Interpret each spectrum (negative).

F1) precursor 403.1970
m/z=235.152; intensity=172
m/z=113.061; intensity=194; id=C6H9O2-
m/z=66.084; intensity=168
m/z=62.027; intensity=167
m/z=59.014; intensity=1000; id=C2H3O2-
Assignment: Composition C19H31O9-; not identified further. A better scan would help confirm this. The spectrum may be mixed. RT = 918 s CE 30.

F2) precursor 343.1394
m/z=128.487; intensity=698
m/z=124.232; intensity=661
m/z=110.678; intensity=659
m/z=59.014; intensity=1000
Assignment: Composition C16H23O8-; not identified further. A better scan would help confirm this. Some main peaks are unassigned, so the spectrum may be mixed. The spectrum may be mixed. RT = 917 s CE 30.

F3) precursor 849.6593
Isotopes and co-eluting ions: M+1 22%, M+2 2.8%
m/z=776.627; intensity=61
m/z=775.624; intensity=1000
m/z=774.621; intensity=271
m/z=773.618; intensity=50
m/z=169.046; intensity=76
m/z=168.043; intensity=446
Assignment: Probably SM 39:1;O3, C44H89N2O7P, as [M+CH3COO]-. What was isolated is the M+2 isotope of that ion. RT = 916 s CE 30.

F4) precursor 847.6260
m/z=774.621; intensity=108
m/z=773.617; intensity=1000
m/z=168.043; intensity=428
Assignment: Tentative composition C46H89NO10P-. What was isolated is the M+1 isotope of that ion. The spectrum may be mixed. RT = 919 s CE 30.

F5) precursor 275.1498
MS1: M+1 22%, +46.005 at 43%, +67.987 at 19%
m/z=275.151; intensity=1000; id=precursor
m/z=120.905; intensity=324
m/z=101.985; intensity=334
m/z=87.009; intensity=368; id=C3H3O3-
m/z=85.957; intensity=331
m/z=73.030; intensity=419; id=C3H5O2-
m/z=59.014; intensity=795; id=C2H3O2-
Assignment: Tentative composition C13H23O6-. RT = 918 s CE 30.

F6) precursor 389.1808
m/z=294.918; intensity=55
m/z=251.485; intensity=53
m/z=206.919; intensity=57
m/z=159.774; intensity=50
m/z=142.634; intensity=53
m/z=59.014; intensity=1000; id=C2H3O2-
m/z=54.541; intensity=49
Assignment: Tentative composition C18H29O9-. The spectrum may be mixed. RT = 918 s CE 30.

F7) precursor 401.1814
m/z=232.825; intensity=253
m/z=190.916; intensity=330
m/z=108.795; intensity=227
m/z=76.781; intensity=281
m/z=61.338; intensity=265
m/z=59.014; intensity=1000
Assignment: Tentative composition C19H29O9-. Some main peaks are unassigned, so the spectrum may be mixed. The spectrum may be mixed. RT = 920 s CE 30.

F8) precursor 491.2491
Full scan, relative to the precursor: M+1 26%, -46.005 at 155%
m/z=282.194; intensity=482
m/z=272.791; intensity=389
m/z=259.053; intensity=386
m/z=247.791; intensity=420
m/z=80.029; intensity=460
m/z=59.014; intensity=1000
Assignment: Tentative composition C23H39O11-. Another ion of the same compound would help confirm this. Some main peaks are unassigned, so the spectrum may be mixed. RT = 917 s CE 30.

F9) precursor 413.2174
m/z=59.014; intensity=1000; id=C2H3O2-
m/z=55.748; intensity=307
m/z=55.657; intensity=271
Assignment: Tentative composition C21H33O8-. A better scan would help confirm this. The spectrum may be mixed. RT = 917 s CE 30.
Candidates for C20H32O6 [M+HCOO]-, with the chance of each: Platenolide A, CCC1CC(C)C(=O)C=CC=CCC(C)OC(=O)CC(O)C(OC)C1O: 0.21; none of these: 0.79

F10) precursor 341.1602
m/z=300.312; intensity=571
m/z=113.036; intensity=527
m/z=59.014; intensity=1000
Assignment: Tentative composition C17H25O7-. A better scan would help confirm this. The spectrum may be mixed. RT = 915 s CE 30.

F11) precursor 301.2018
m/z=301.205; intensity=338; id=precursor
m/z=259.826; intensity=201
m/z=248.018; intensity=218
m/z=87.009; intensity=253; id=C3H3O3-
m/z=77.890; intensity=184
m/z=59.014; intensity=1000; id=C2H3O2-
m/z=57.035; intensity=272; id=C3H5O-
Assignment: Tentative composition C16H29O5-. The spectrum may be mixed. RT = 918 s CE 30.

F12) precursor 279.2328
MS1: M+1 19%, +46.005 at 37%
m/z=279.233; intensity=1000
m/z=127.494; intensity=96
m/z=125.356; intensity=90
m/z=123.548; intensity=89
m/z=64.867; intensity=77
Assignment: Composition C18H31O2-; not identified further. Possibly formed in the source. RT = 916 s CE 30.

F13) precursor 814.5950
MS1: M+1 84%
m/z=814.598; intensity=373; id=precursor
m/z=405.277; intensity=162; id=C21H42O5P-
m/z=308.268; intensity=66
m/z=307.309; intensity=53
m/z=307.264; intensity=1000; id=C20H35O2-
m/z=295.265; intensity=123; id=C19H35O2-
m/z=281.249; intensity=345; id=C18H33O2-
Assignment: Likely formula C45H86NO9P ([M-H]-, ion C45H85NO9P-). RT = 916 s CE 30.

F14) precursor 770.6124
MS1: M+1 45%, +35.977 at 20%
m/z=770.614; intensity=495; id=precursor
m/z=609.566; intensity=68
m/z=608.563; intensity=610; id=C38H74NO4-
m/z=591.556; intensity=158
m/z=590.552; intensity=1000; id=C38H72NO3-
m/z=366.336; intensity=206
m/z=341.307; intensity=93
m/z=295.302; intensity=167
m/z=295.264; intensity=76; id=C19H35O2-
m/z=294.246; intensity=59
m/z=281.248; intensity=128; id=C18H33O2-
m/z=266.249; intensity=183; id=C17H32NO-
m/z=225.223; intensity=48
m/z=179.056; intensity=126; id=C6H11O6-
m/z=161.046; intensity=76; id=C6H9O5-
m/z=143.036; intensity=86; id=C6H7O4-
m/z=131.035; intensity=65; id=C5H7O4-
m/z=119.035; intensity=626; id=C4H7O4-
m/z=113.024; intensity=372; id=C5H5O3-
m/z=101.024; intensity=791; id=C4H5O3-
m/z=89.024; intensity=880; id=C3H5O3-
m/z=85.030; intensity=48; id=C4H5O2-
Assignment: Likely formula C44H85NO9 ([M-H]-, ion C44H84NO9-). RT = 918 s CE 30.

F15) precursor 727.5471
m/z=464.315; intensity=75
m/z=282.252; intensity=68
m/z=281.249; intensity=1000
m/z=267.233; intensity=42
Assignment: Lipid PE O-36:3 (C41H78NO7P, [M-H]-); chains and positions are not fixed. What was isolated is the M+1 isotope of that ion. RT = 920 s CE 30.

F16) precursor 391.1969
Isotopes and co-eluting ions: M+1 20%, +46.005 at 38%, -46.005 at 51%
m/z=187.035; intensity=243
m/z=105.973; intensity=213
m/z=77.964; intensity=243
m/z=74.060; intensity=242
m/z=59.014; intensity=1000; id=C2H3O2-
Assignment: Tentative composition C18H31O9-. RT = 918 s CE 30.

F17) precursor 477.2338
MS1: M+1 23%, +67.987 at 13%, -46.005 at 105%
m/z=225.182; intensity=278
m/z=113.061; intensity=413; id=C6H9O2-
m/z=97.066; intensity=330; id=C6H9O-
m/z=78.961; intensity=198
m/z=67.961; intensity=260
m/z=59.014; intensity=1000; id=C2H3O2-
m/z=57.035; intensity=225; id=C3H5O-
Assignment: Tentative composition C22H37O11-. RT = 917 s CE 30.

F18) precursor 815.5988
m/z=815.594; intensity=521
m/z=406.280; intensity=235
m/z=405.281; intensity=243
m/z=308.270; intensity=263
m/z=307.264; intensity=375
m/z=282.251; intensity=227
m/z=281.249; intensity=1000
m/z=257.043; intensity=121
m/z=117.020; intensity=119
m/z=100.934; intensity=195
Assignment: Probably PS O-39:2, C45H86NO9P, as [M-H]-. What was isolated is the M+1 isotope of that ion. The spectrum may be mixed. RT = 919 s CE 30.

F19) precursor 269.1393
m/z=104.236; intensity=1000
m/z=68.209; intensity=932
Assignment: Tentative composition C14H21O5-. A better scan would help confirm this. The spectrum may be mixed. RT = 920 s CE 30.

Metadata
Mass spectrometer: Thermo Orbitrap ID-X Tribrid
Sample: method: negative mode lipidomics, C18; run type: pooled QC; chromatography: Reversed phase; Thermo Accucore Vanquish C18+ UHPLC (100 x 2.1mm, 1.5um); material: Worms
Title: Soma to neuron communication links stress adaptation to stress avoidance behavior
